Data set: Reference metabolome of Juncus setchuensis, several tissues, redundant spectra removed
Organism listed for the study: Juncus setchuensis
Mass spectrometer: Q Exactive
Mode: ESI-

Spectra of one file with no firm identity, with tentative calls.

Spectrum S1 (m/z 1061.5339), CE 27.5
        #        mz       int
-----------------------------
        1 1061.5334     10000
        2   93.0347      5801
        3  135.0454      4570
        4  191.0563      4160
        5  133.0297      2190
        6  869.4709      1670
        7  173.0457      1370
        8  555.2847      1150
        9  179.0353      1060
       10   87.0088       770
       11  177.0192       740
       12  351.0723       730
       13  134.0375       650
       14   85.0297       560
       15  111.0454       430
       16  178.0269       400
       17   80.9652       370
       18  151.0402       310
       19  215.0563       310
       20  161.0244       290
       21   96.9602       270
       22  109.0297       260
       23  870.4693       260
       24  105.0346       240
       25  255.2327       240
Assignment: Fragments with one fitting formula: 111.0454 C6H7O2-, 93.0347 C6H5O-, 87.0088 C3H3O3-, 85.0297 C4H5O2-. Possible markers: 93.0347 (phenolate). No formula scored well. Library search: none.

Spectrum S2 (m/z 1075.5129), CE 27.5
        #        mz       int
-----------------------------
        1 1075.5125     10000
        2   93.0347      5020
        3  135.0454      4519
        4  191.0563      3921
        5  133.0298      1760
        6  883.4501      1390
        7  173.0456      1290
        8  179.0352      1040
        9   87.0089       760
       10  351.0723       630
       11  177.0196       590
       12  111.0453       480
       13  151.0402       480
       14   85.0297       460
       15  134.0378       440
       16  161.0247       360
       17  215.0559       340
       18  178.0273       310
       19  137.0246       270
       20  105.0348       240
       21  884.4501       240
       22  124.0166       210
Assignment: Fragments with one fitting formula: 111.0453 C6H7O2-, 93.0347 C6H5O-, 87.0089 C3H3O3-, 85.0297 C4H5O2-. Possible markers: 93.0347 (phenolate). No formula scored well. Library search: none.

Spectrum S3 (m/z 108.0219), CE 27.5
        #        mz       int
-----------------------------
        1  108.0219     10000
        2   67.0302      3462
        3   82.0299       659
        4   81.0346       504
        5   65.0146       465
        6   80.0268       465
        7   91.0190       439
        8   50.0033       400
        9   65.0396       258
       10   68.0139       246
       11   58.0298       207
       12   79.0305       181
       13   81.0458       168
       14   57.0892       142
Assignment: Neutral losses: CO to 80.0268. Fragments with one fitting formula: 58.0298 C2H4NO-. No formula scored well. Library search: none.

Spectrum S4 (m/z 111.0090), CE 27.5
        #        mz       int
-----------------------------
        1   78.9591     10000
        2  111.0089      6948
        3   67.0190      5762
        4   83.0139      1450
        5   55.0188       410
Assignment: Ion C5H3O3-, likely [M-H]- of C5H4O3; structure open.

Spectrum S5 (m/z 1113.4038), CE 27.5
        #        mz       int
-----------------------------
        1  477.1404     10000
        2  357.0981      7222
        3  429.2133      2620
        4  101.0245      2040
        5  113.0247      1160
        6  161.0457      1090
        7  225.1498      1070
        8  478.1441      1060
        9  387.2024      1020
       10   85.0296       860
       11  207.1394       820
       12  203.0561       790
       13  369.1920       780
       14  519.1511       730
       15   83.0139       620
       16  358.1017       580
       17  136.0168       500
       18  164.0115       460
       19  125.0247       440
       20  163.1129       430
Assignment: Fragments with one fitting formula: 161.0457 C6H9O5-, 113.0247 C5H5O3-, 101.0245 C4H5O3-, 85.0296 C4H5O2-, 83.0139 C4H3O2-. No formula scored well. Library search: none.

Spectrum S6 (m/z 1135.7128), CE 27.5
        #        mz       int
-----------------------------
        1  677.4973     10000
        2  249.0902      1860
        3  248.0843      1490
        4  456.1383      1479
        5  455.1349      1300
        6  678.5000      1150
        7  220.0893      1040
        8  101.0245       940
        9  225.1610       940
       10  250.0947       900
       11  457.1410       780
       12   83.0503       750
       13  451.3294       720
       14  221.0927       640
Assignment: Fragments with one fitting formula: 101.0245 C4H5O3-, 83.0503 C5H7O-. No formula scored well. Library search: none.

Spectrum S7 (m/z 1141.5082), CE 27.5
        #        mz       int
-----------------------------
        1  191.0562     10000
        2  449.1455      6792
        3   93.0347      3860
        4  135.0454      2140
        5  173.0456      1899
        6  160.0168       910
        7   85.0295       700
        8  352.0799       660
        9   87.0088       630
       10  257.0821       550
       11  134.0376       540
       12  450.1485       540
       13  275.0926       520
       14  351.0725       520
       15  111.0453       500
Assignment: Fragments with one fitting formula: 93.0347 C6H5O-, 87.0088 C3H3O3-, 85.0295 C4H5O2-. Possible markers: 93.0347 (phenolate). No formula scored well. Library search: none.

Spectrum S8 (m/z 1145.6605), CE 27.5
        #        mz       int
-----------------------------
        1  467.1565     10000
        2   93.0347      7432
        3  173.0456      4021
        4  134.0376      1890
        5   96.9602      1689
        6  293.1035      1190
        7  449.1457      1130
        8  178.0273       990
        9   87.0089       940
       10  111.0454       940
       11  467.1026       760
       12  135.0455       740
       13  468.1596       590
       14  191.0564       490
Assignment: Fragments with one fitting formula: 111.0454 C6H7O2-, 93.0347 C6H5O-, 87.0089 C3H3O3-. Possible markers: 93.0347 (phenolate). No formula scored well. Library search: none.
